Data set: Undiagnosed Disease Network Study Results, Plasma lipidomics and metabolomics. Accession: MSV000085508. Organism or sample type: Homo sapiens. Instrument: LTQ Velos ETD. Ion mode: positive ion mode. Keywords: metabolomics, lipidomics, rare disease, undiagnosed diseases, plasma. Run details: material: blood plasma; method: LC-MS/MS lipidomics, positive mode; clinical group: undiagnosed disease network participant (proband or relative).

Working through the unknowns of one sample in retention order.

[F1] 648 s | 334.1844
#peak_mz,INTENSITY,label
317.2826,100,
97.0642,24,C6H9O+
95.0852,20,C7H11+
109.1008,18,C8H13+
299.2731,16,
99.0439,16,C5H7O2+
123.1166,16,C9H15+
131.0702,13,C6H11O3+
113.0594,12,C6H9O2+
115.0752,12,C6H11O2+
Interpretation: Ion formula probably C15H28NO7+. The call may need more than this one scan.

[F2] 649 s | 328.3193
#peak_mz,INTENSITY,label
328.3200,100,C20H42NO2+ precursor
311.2933,92,C20H39O2+ loss of NH3
215.0697,47,
310.3092,29,C20H40NO+ loss of H2O
137.0229,13,
95.0849,11,C7H11+
216.0730,11,
109.1006,8,C8H13+
97.1007,6,C7H13+
267.2677,6,C18H35O+ loss of C2H7NO
Interpretation: [M+H]+ of C20H41NO2; probably NAE 18:0, CCCCCCCCCCCCCCCCCC(=O)NCCO or a near isomer. Likely class: Organonitrogen compounds.
Possible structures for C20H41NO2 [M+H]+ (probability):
  NAE 18:0, CCCCCCCCCCCCCCCCCC(=O)NCCO, p=72%
  not listed, p=28%

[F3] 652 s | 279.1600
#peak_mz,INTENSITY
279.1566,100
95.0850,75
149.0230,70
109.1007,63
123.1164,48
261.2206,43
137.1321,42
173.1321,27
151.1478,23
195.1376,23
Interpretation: Candidate ion formulas, none certain: C13H27O4S+ 0.70. The first would be C13H26O4S as [M+H]+. Assuming C13H27O4S+: fragment formulas: 195.1376 C12H19O2+, 173.1321 C13H17+, 151.1478 C11H19+, 137.1321 C10H17+, 123.1164 C9H15+, 109.1007 C8H13+, 95.0850 C7H11+.

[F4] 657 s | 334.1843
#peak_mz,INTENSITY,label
317.2824,100,
97.0644,55,C6H9O+
99.0436,29,C5H7O2+
95.0851,26,C7H11+
113.0593,25,C6H9O2+
169.0851,24,C9H13O3+
131.0696,23,C6H11O3+
101.0593,22,C5H9O2+
109.1008,19,C8H13+
109.0641,18,C7H9O+
Interpretation: Ion formula probably C15H28NO7+. The call may need more than this one scan.

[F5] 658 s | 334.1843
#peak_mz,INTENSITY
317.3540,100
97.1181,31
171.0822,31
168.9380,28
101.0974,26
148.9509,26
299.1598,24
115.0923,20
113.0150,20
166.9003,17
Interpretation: Not annotated.

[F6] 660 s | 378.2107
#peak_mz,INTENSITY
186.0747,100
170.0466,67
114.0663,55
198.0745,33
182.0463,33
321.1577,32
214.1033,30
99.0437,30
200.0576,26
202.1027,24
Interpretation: Low-mass fragments fit 114.0663 C4H8N3O+, 99.0437 C5H7O2+.

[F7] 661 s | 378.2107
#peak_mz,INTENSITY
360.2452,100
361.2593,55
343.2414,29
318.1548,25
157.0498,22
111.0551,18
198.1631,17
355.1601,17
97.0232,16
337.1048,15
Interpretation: Low-mass fragments fit 111.0551 C5H7N2O+.

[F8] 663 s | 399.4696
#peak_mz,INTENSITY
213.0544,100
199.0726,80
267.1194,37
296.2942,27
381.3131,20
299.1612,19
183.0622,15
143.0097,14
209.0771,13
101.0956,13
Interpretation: Low-mass fragments fit 101.0956 C6H13O+.

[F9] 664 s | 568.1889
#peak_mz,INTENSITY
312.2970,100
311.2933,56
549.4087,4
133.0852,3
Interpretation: Likely siloxane background ion. This scan alone may not settle the call.

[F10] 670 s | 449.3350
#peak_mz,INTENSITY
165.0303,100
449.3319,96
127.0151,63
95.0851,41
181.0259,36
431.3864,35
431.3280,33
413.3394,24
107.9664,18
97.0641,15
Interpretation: Candidate ion formulas, none certain: C24H50O5P+ 0.10. Low-mass fragments fit 97.0641 C6H9O+, 95.0851 C7H11+.

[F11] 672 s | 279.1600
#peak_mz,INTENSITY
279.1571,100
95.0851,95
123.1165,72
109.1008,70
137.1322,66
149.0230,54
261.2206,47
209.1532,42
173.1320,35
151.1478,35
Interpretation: Candidate ion formulas, none certain: C13H27O4S+ 0.72. The first would be C13H26O4S as [M+H]+. Assuming C13H27O4S+: fragment formulas: 209.1532 C13H21O2+, 173.1320 C13H17+, 151.1478 C11H19+, 137.1322 C10H17+, 123.1165 C9H15+, 109.1008 C8H13+, 95.0851 C7H11+.

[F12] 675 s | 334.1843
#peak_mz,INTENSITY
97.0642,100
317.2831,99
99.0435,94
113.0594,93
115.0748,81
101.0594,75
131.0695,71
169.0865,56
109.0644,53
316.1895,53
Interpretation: Low-mass fragments fit 131.0695 C6H11O3+, 115.0748 C6H11O2+, 113.0594 C6H9O2+, 109.0644 C7H9O+, 101.0594 C5H9O2+, 99.0435 C5H7O2+, 97.0642 C6H9O+.

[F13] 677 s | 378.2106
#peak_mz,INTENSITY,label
99.0434,100,C5H7O2+
97.0644,85,C6H9O+
123.0795,77,C8H11O+
114.0661,72,
360.1818,55,
141.0912,53,C8H13O2+
115.0745,51,C6H11O2+
289.6998,40,
248.8051,39,
101.0595,38,C5H9O2+
Interpretation: Ion formula probably C17H32NO8+. The call may need more than this one scan.

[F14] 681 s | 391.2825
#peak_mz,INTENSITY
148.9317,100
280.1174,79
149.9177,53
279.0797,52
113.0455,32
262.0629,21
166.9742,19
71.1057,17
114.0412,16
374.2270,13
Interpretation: Ion formula probably C24H39O4+. This scan alone may not settle the call. Some main peaks are unassigned, so the spectrum may be mixed.

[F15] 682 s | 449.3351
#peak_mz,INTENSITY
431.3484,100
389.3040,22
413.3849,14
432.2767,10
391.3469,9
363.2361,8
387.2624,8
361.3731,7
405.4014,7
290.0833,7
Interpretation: Ion formula probably C26H45N2O4+. This scan alone may not settle the call. Some main peaks are unassigned, so the spectrum may be mixed.

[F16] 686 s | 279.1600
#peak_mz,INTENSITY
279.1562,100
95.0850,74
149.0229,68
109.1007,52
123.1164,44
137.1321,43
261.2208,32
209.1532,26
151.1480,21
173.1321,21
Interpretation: Candidate ion formulas, none certain: C13H27O4S+ 0.73. The first would be C13H26O4S as [M+H]+. Assuming C13H27O4S+: main product ions: 209.1532 C13H21O2+, 173.1321 C13H17+, 151.1480 C11H19+, 137.1321 C10H17+, 123.1164 C9H15+, 109.1007 C8H13+, 95.0850 C7H11+.

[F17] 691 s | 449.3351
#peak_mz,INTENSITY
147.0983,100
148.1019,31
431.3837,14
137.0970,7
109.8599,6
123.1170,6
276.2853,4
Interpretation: Ion formula probably C26H45N2O4+. This scan alone may not settle the call. Some main peaks are unassigned, so the spectrum may be mixed.

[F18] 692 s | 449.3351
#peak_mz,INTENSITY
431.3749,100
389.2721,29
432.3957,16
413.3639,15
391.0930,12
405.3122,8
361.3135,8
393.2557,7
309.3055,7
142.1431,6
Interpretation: Ion formula probably C26H45N2O4+. This scan alone may not settle the call. Some main peaks are unassigned, so the spectrum may be mixed.

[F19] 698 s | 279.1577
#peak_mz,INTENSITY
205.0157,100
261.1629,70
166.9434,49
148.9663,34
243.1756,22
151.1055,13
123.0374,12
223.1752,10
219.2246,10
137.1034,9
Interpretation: Ion formula C16H23O4+; adduct and structure open. This scan alone may not settle the call. Some main peaks are unassigned, so the spectrum may be mixed.

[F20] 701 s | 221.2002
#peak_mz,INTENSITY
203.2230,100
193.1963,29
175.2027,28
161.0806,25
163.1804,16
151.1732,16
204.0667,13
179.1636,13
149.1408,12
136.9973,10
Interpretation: No confident match or formula.

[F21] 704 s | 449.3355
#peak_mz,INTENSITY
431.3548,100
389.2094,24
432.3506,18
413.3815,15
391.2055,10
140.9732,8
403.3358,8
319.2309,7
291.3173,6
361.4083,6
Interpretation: Ion formula probably C26H45N2O4+. This scan alone may not settle the call. Some main peaks are unassigned, so the spectrum may be mixed.

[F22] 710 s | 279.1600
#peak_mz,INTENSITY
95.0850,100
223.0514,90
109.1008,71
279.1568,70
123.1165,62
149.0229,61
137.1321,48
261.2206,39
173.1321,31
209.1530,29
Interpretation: Low-mass fragments fit 173.1321 C13H17+, 137.1321 C10H17+, 123.1165 C9H15+, 109.1008 C8H13+, 95.0850 C7H11+.

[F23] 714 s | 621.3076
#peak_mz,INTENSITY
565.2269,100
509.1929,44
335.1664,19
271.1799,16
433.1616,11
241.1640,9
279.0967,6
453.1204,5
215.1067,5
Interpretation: Ion formula C33H51O7P2+; adduct and structure open. This scan alone may not settle the call. Some main peaks are unassigned, so the spectrum may be mixed.

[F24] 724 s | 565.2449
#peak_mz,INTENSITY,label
509.1840,100,C25H35O7P2+ loss of C4H8
223.0514,75,C11H12O3P+
279.1136,64,C15H20O3P+
453.1218,64,C21H27O7P2+
271.2048,41,C19H27O+
565.2466,33,C29H43O7P2+ precursor
215.1427,31,C15H19O+
335.1759,17,C19H28O3P+
104.1066,15,
397.0589,11,C17H19O7P2+
Interpretation: Ion formula probably C29H43O7P2+.

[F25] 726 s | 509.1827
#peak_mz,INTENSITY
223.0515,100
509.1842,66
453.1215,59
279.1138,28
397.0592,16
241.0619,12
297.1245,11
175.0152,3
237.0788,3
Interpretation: Likely metal adduct ion.

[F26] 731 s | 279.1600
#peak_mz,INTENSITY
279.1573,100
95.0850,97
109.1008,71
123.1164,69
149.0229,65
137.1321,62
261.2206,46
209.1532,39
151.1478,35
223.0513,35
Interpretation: Candidate ion formulas, none certain: C13H27O4S+ 0.66. The first would be C13H26O4S as [M+H]+. Assuming C13H27O4S+: assigned ions: 209.1532 C13H21O2+, 151.1478 C11H19+, 137.1321 C10H17+, 123.1164 C9H15+, 109.1008 C8H13+, 95.0850 C7H11+.

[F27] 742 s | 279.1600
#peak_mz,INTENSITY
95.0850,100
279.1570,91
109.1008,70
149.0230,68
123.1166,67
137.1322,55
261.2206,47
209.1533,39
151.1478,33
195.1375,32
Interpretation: Candidate ion formulas, none certain: C13H27O4S+ 0.72. The first would be C13H26O4S as [M+H]+. Assuming C13H27O4S+: fragment formulas: 209.1533 C13H21O2+, 195.1375 C12H19O2+, 151.1478 C11H19+, 137.1322 C10H17+, 123.1166 C9H15+, 109.1008 C8H13+, 95.0850 C7H11+.

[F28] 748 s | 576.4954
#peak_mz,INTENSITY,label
559.4694,100,C36H63O4+ loss of NH3
279.1653,58,
541.4980,7,
558.6423,7,
Interpretation: Ion formula probably C36H66NO4+. This scan alone may not settle the call.

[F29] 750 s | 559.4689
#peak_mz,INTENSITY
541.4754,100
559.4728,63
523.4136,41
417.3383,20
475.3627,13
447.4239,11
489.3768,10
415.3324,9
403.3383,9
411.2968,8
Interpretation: Ion formula probably C36H63O4+. This scan alone may not settle the call. Some main peaks are unassigned, so the spectrum may be mixed.

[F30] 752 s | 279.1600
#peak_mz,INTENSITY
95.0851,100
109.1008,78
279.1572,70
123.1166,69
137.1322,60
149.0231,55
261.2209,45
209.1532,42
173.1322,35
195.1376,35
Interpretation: Candidate ion formulas, none certain: C13H27O4S+ 0.72. The first would be C13H26O4S as [M+H]+. Assuming C13H27O4S+: fragment formulas: 209.1532 C13H21O2+, 195.1376 C12H19O2+, 173.1322 C13H17+, 137.1322 C10H17+, 123.1166 C9H15+, 109.1008 C8H13+, 95.0851 C7H11+.
